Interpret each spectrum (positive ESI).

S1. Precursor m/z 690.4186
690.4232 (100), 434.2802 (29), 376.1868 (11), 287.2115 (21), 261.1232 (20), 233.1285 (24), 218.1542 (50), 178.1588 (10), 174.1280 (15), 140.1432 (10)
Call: By mass alone: 174.1280 C12H16N+, 140.1432 C9H18N+. Formula: undetermined. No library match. RT 4.0 min.

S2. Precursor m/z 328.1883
328.1907 (100, precursor), 284.1982 (66, C17H27NNaO+), 241.1438 (4), 211.1442 (8), 180.1383 (22, C11H18NO+), 178.1596 (4, C12H20N+), 151.0755 (11, C9H11O2+), 131.0492 (11, C9H7O+), 107.0492 (7, C7H7O+), 103.0542 (10, C8H7+)
Call: Best ion formula, uncertain: C18H27NNaO3+. (p = 0.60). RT 3.2 min.

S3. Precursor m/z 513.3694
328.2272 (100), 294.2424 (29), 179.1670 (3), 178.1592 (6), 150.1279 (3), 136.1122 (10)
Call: By mass alone: 136.1122 C9H14N+. Tentative formulas, best first: C31H49N2O4+ 0.49. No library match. RT 4.4 min.

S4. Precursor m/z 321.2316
321.2293 (35, precursor), 178.1591 (75, C12H20N+), 144.0808 (100, C10H10N+)
Call: Best ion formula, uncertain: C22H29N2+. (p = 0.80). RT 4.0 min.

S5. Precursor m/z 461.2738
461.2740 (100, precursor), 364.2215 (16), 362.2054 (23, C17H29N3NaO4+), 348.1890 (5, C16H27N3NaO4+), 318.2150 (4, C16H29N3NaO2+), 294.1419 (3, C12H21N3NaO4+), 265.1519 (8), 251.1340 (6, C8H19N4O5+), 197.1284 (3, C10H17N2O2+), 110.0714 (2, C5H8N3+)
Call: Likely formula C22H38N4O5 ([M+Na]+, ion C22H38N4NaO5+). Class: Polypeptides. This ion alone may not settle the call. (p = 0.83). RT 2.6 min.

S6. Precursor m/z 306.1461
306.1461 (100, precursor), 262.1565 (84, C17H21NNa+), 249.1723 (8), 192.1382 (11, C12H18NO+), 158.0942 (40, C9H13NNa+), 141.0005 (6), 86.0965 (3)
Call: Best ion formula, uncertain: C18H21NNaO2+. (p = 0.57). RT 3.0 min.
Chance of each structure for C18H21NO2 [M+Na]+: 2-tert-butyl-1,2,3,4-tetrahydroacridine-9-carboxylic acid, CC(C)(C)C1CCc2nc3ccccc3c(C(=O)O)c2C1: 0.11 | beloxamide, CC(=O)N(CCCc1ccccc1)OCc1ccccc1: 0.03 | none of these: 0.86

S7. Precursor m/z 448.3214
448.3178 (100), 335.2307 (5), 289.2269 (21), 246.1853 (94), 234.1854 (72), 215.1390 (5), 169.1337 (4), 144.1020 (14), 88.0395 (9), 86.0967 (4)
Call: By mass alone: 88.0395 C3H6NO2+. Tentative formulas, best first: C30H42NO2+ 0.41. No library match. RT 3.9 min.

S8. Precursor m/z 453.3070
453.3072 (28, precursor), 340.2233 (46, C17H30N3O4+), 239.1754 (45, C13H23N2O2+), 223.1442 (11, C12H19N2O2+), 215.1392 (100, C10H19N2O3+), 211.1805 (50, C12H23N2O+), 195.1492 (37, C11H19N2O+), 155.1180 (5, C8H15N2O+), 154.1590 (35, C10H20N+), 98.0965 (10, C6H12N+)
Call: Likely formula C23H40N4O5 ([M+H]+, ion C23H41N4O5+). (p = 0.75). RT 2.7 min.

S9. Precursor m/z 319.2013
319.2015 (11, precursor), 220.1334 (100, C13H18NO2+), 174.1278 (35, C12H16N+), 126.1278 (20, C8H16N+), 120.0808 (8, C8H10N+)
Call: Best ion formula, uncertain: C18H27N2O3+. (p = 0.54). RT 3.0 min.

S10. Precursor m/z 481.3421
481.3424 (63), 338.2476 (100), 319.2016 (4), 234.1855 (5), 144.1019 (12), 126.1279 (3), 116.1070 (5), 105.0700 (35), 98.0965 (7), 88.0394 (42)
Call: By mass alone: 105.0700 C8H9+, 98.0965 C6H12N+, 88.0394 C3H6NO2+. Tentative formulas, best first: C30H45N2O3+ 0.42. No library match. RT 3.5 min.

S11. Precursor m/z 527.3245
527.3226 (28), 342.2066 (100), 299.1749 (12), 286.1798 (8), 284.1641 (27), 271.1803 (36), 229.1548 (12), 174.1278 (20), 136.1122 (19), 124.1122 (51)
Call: By mass alone: 174.1278 C12H16N+, 136.1122 C9H14N+, 124.1122 C8H14N+. Formula: undetermined. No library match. RT 3.4 min.

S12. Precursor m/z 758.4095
588.3032 (36, C29H42N5O8+), 344.1819 (100), 268.1653 (7, C13H22N3O3+), 245.1299 (15, C14H17N2O2+), 229.1183 (17, C10H17N2O4+), 227.1028 (56), 217.1338 (34, C13H17N2O+), 199.1077 (33, C9H15N2O3+), 171.1128 (5, C8H15N2O2+), 120.0809 (6, C8H10N+)
Call: Likely formula C37H55N7O10 ([M+H]+, ion C37H56N7O10+). (p = 0.82). RT 2.8 min.
Chance of each structure for C37H55N7O10 [M+H]+: CC(NC(=O)C(N)C(C)C)C(=O)N1CCCC1C(=O)NC(Cc1ccccc1)C(=O)N1CCCC1C(=O)NC(CCC(=O)O)C(=O)NC(C(=O)O)C(C)C (in silico): 0.15 | none of these: 0.85

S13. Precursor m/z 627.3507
627.3521 (31, precursor), 383.2292 (94, C18H31N4O5+), 337.2232 (6), 286.1758 (28, C13H24N3O4+), 245.1284 (12, C14H17N2O2+), 229.1548 (100, C11H21N2O3+), 217.1338 (21, C13H17N2O+), 183.1492 (6, C10H19N2O+), 155.0815 (34, C7H11N2O2+), 127.0866 (14, C6H11N2O+)
Call: Likely Isoleucine, L-prolyl-phenylalanyl-prolylglycyl-prolyl-, CCC(C)C(NC(=O)C1CCCN1C(=O)CNC(=O)C1CCCN1C(=O)C(Cc1ccccc1)NC(=O)C1CCCN1)C(=O)O or a close isomer (C32H46N6O7, [M+H]+). Class: Polypeptides. (p = 0.72). RT 2.7 min.
Chance of each structure for C32H46N6O7 [M+H]+: Isoleucine, L-prolyl-phenylalanyl-prolylglycyl-prolyl-, CCC(C)C(NC(=O)C1CCCN1C(=O)CNC(=O)C1CCCN1C(=O)C(Cc1ccccc1)NC(=O)C1CCCN1)C(=O)O: 0.72 | CC(C)CC(NC(=O)C1CCCN1C(=O)CNC(=O)C1CCCN1C(=O)C(Cc1ccccc1)NC(=O)C1CCCN1)C(=O)O (in silico): 0.03 | none of these: 0.25

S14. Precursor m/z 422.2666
422.2613 (9), 378.2771 (17, C24H37NNaO+), 351.2646 (5, C23H36NaO+), 350.2094 (100, C21H29NNaO2+), 306.2188 (36, C20H29NNa+), 284.2368 (4), 138.1278 (7, C9H16N+)
Call: Best ion formula, uncertain: C25H37NNaO3+. This ion alone may not settle the call. (p = 0.87). RT 4.3 min.

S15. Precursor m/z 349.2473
349.2491 (100, precursor), 331.2378 (2), 303.2425 (12, C19H31N2O+), 277.2267 (2), 178.1591 (52, C12H20N+), 136.1122 (5, C9H14N+), 116.0708 (2, C5H10NO2+)
Call: [M+H]+ of C20H32N2O3; a weak lead is CCC(C)C(NCC(=O)Nc1c(C(C)C)cccc1C(C)C)C(=O)O or something close to it. Class: Carboxylic acids and derivatives. (p = 0.50). RT 3.3 min.
Chance of each structure for C20H32N2O3 [M+H]+: CCC(C)C(NCC(=O)Nc1c(C(C)C)cccc1C(C)C)C(=O)O: 0.37 | CC(C)CC(NCC(=O)Nc1c(C(C)C)cccc1C(C)C)C(=O)O (in silico): 0.04 | none of these: 0.59

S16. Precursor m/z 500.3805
483.3522 (9, C24H51O9+), 447.3478 (8), 303.2066 (10), 294.2422 (8), 233.1752 (18, C12H25O4+), 175.1331 (46, C9H19O3+), 117.0911 (100, C6H13O2+), 115.0756 (13, C6H11O2+), 99.0805 (7, C6H11O+), 86.0964 (4)
Call: Likely PPG (8), CC(O)COC(C)COC(C)COC(C)COC(C)COC(C)COC(C)COC(C)CO (C24H50O9, [M+NH4]+). Class: Organooxygen compounds. (p = 0.75). RT 3.9 min.
Chance of each structure for C24H50O9 [M+NH4]+: PPG (8), CC(O)COC(C)COC(C)COC(C)COC(C)COC(C)COC(C)COC(C)CO: 0.75 | OCCCOCCCOCCCOCCCOCCCOCCCOCCCOCCCO: 0.05 | CC(O)COC(C)COC(C)COC(C)COCC(C)OCC(C)OCC(C)OCC(C)O: 0.04 | none of these: 0.16

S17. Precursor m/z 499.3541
499.3476 (9, precursor), 427.2962 (11, C26H39N2O3+), 383.2332 (5, C23H31N2O3+), 328.2271 (100, C21H30NO2+), 178.1591 (8, C12H20N+), 136.1122 (11, C9H14N+)
Call: Best ion formula, uncertain: C30H47N2O4+. (p = 0.68). RT 4.2 min.

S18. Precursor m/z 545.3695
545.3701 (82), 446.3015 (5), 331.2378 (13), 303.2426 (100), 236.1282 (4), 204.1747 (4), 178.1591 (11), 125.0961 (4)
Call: Tentative formulas, best first: C30H49N4O5+ 0.16. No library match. RT 3.8 min.

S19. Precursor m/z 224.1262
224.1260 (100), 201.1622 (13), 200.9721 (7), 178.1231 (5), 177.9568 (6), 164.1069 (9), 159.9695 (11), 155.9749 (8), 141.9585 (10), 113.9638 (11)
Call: Likely inorganic or metal-containing ion. This scan alone may not settle the call. (p = 0.78). RT 2.9 min.

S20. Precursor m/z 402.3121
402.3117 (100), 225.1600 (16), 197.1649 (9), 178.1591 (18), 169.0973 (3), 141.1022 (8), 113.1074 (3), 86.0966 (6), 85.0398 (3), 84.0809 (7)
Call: By mass alone: 113.1074 C6H13N2+, 86.0966 C5H12N+, 85.0398 C3H5N2O+, 84.0809 C5H10N+. Tentative formulas, best first: C24H40N3O2+ 0.37. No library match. RT 3.2 min.

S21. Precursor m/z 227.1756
227.1755 (76, precursor), 199.1805 (25, C11H23N2O+), 184.0996 (16), 182.1541 (24, C11H20NO+), 154.1591 (26, C10H20N+), 114.0914 (13, C6H12NO+), 86.0966 (100, C5H12N+)
Call: [M+H]+ of C12H22N2O2; a weak lead is Cyclo(L-leucyl-leucyl), CC(C)CC1NC(=O)C(CC(C)C)NC1=O or something close to it. Class: Carboxylic acids and derivatives. (p = 0.50). RT 3.0 min.
Chance of each structure for C12H22N2O2 [M+H]+: Cyclo(L-leucyl-leucyl), CC(C)CC1NC(=O)C(CC(C)C)NC1=O: 0.50 | Cyclo-(Leu-Ile), CCC(C)C1N=C(O)C(CC(C)C)N=C1O: 0.04 | none of these: 0.46

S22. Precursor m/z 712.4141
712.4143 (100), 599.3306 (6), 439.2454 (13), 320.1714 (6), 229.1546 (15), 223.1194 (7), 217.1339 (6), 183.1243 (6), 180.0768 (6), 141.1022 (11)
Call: Formula: undetermined. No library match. RT 2.7 min.

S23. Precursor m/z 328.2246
328.2267 (29, precursor), 179.1669 (6), 166.0863 (10, C9H12NO2+), 163.1482 (100, C12H19+), 135.1168 (11, C10H15+), 121.1012 (28, C9H13+), 120.0808 (12, C8H10N+), 107.0856 (21, C8H11+), 93.0699 (12, C7H9+), 79.0545 (4, C6H7+)
Call: Likely formula C21H29NO2 ([M+H]+, ion C21H30NO2+). (p = 0.82). RT 4.0 min.

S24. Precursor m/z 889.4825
627.3502 (27), 383.2292 (100), 286.1758 (29, C13H24N3O4+), 263.1387 (15, C14H19N2O3+), 245.1284 (18, C14H17N2O2+), 235.1441 (16, C13H19N2O2+), 229.1548 (100, C11H21N2O3+), 217.1338 (32, C13H17N2O+), 155.0816 (32, C7H11N2O2+), 136.0757 (15, C8H10NO+)
Call: [M+H]+ of C46H64N8O10; a weak lead is CCC(C)C(NC(=O)C1CCCN1C(=O)CNC(=O)C1CCCN1C(=O)C(Cc1ccccc1)NC(=O)C1CCCN1C(=O)C(Cc1ccc(O)cc1)NC(=O)C(N)C(C)C)C(=O)O or something close to it. Class: Carboxylic acids and derivatives. (p = 0.51). RT 3.1 min.
Chance of each structure for C46H64N8O10 [M+H]+: CCC(C)C(NC(=O)C1CCCN1C(=O)CNC(=O)C1CCCN1C(=O)C(Cc1ccccc1)NC(=O)C1CCCN1C(=O)C(Cc1ccc(O)cc1)NC(=O)C(N)C(C)C)C(=O)O: 0.37 | CCC(C)C(NC(=O)C1CCCN1C(=O)CNC(=O)C1CCCN1C(=O)C(Cc1ccccc1)NC(=O)C1CCCN1C(=O)C(NC(=O)C(N)Cc1ccc(O)cc1)C(C)C)C(=O)O (in silico): 0.03 | none of these: 0.60

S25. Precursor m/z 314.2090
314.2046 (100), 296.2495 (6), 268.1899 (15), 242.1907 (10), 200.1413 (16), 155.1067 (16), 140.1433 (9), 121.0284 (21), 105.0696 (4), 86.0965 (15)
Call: By mass alone: 140.1433 C9H18N+, 105.0696 C8H9+, 86.0965 C5H12N+. Formula: undetermined. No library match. RT 3.4 min.

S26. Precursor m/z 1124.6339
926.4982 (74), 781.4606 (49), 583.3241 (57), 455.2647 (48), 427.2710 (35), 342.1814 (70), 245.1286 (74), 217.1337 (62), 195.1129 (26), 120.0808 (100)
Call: By mass alone: 120.0808 C8H10N+. Formula: undetermined. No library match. RT 3.2 min.

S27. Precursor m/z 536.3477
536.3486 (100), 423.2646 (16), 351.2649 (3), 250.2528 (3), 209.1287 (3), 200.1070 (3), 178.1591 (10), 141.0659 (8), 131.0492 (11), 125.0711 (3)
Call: By mass alone: 141.0659 C6H9N2O2+. Tentative formulas, best first: C32H46N3O4+ 0.38. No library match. RT 4.3 min.

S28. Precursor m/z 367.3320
367.3364 (46, precursor), 350.3056 (21, C22H40NO2+), 295.2455 (50), 294.2421 (11, C18H32NO2+), 236.2373 (100, C16H30N+), 219.2109 (8, C16H27+), 165.1639 (17, C12H21+), 123.1151 (4), 109.0995 (5), 84.0793 (18)
Call: Likely formula C22H42N2O2 ([M+H]+, ion C22H43N2O2+). (p = 0.72). RT 3.6 min.

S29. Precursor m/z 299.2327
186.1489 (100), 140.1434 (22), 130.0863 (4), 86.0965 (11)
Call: Tentative formulas, best first: C16H31N2O3+ 0.88. If right, neutral C16H30N2O3, [M+H]+. If C16H31N2O3+: peaks explained: 186.1489 C10H20NO2+, 140.1434 C9H18N+, 130.0863 C6H12NO2+, 86.0965 C5H12N+. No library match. RT 3.2 min.

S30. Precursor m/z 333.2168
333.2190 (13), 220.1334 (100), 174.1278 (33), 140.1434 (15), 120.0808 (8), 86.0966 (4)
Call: Tentative formulas, best first: C19H29N2O3+ 0.88. If right, neutral C19H28N2O3, [M+H]+. If C19H29N2O3+: peaks explained: 220.1334 C13H18NO2+, 174.1278 C12H16N+, 140.1434 C9H18N+, 120.0808 C8H10N+, 86.0966 C5H12N+. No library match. RT 3.4 min.

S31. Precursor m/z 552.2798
552.2791 (100, precursor), 439.1953 (57), 342.1427 (23), 324.1322 (4), 296.1370 (8), 195.0745 (4, C7H12N2NaO3+)
Call: [M+Na]+ of C27H39N5O6; a weak lead is CC(C)CC(NC(=O)C1CCCN1C(=O)C(Cc1ccccc1)NC(=O)C1CCCN1C(=O)CN)C(=O)O or something close to it. Class: Polypeptides. (p = 0.52). RT 2.9 min.
Chance of each structure for C27H39N5O6 [M+Na]+: CCC(C)C(NC(=O)C1CCCN1C(=O)C(Cc1ccccc1)NC(=O)C1CCCN1C(=O)CN)C(=O)O: 0.30 | CC(C)CC(NC(=O)C1CCCN1C(=O)C(Cc1ccccc1)NC(=O)C1CCCN1C(=O)CN)C(=O)O: 0.19 | none of these: 0.51

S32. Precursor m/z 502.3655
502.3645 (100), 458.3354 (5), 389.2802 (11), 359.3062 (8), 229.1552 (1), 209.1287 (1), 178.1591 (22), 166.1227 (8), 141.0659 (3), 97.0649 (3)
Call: By mass alone: 141.0659 C6H9N2O2+. Tentative formulas, best first: C29H48N3O4+ 0.45. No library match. RT 4.2 min.

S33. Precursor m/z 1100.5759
594.3255 (60), 365.2187 (50), 337.2234 (100), 252.1344 (42, C12H18N3O3+), 245.1283 (23, C14H17N2O2+), 235.1444 (21, C13H19N2O2+), 230.1137 (63), 217.1338 (45, C13H17N2O+), 183.1493 (86, C10H19N2O+), 155.0816 (76, C7H11N2O2+)
Call: [M+H]+ of C55H77N11O13; a weak lead is CCC(C)C(NC(=O)C1CCCN1C(=O)CNC(=O)C1CCCN1C(=O)C(Cc1ccccc1)NC(=O)C1CCCN1C(=O)C(Cc1ccc(O)cc1)NC(=O)C(N)C(C)C)C(=O)N1CCCC1C(=O)NC(CC(N)=O)C(=O)O or something close to it. Class: Carboxylic acids and derivatives. (p = 0.51). RT 2.9 min.
Chance of each structure for C55H77N11O13 [M+H]+: CCC(C)C(NC(=O)C1CCCN1C(=O)CNC(=O)C1CCCN1C(=O)C(Cc1ccccc1)NC(=O)C1CCCN1C(=O)C(Cc1ccc(O)cc1)NC(=O)C(N)C(C)C)C(=O)N1CCCC1C(=O)NC(CC(N)=O)C(=O)O: 0.20 | none of these: 0.80

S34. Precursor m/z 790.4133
790.4136 (61, precursor), 383.2293 (65), 286.1759 (31, C13H24N3O4+), 261.1232 (15, C14H17N2O3+), 233.1285 (23, C13H17N2O2+), 229.1549 (100, C11H21N2O3+), 155.0816 (35, C7H11N2O2+), 136.0758 (28, C8H10NO+), 127.0868 (16, C6H11N2O+), 120.0808 (24, C8H10N+)
Call: Likely CCC(C)C(NC(=O)C1CCCN1C(=O)CNC(=O)C1CCCN1C(=O)C(Cc1ccccc1)NC(=O)C1CCCN1C(=O)C(N)Cc1ccc(O)cc1)C(=O)O or a close isomer (C41H55N7O9, [M+H]+). (p = 0.72). RT 3.1 min.
Chance of each structure for C41H55N7O9 [M+H]+: CCC(C)C(NC(=O)C1CCCN1C(=O)CNC(=O)C1CCCN1C(=O)C(Cc1ccccc1)NC(=O)C1CCCN1C(=O)C(N)Cc1ccc(O)cc1)C(=O)O: 0.72 | none of these: 0.28

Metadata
Species: Amycolatopsis
Mass spectrometer: Q-Exactive
Preparation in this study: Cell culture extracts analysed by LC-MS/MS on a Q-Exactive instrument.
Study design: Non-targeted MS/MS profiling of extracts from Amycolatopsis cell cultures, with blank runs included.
Run details: method: Q-Exactive LC-MS/MS; material: cell culture extract
Project: Amycolatopsis Extracts
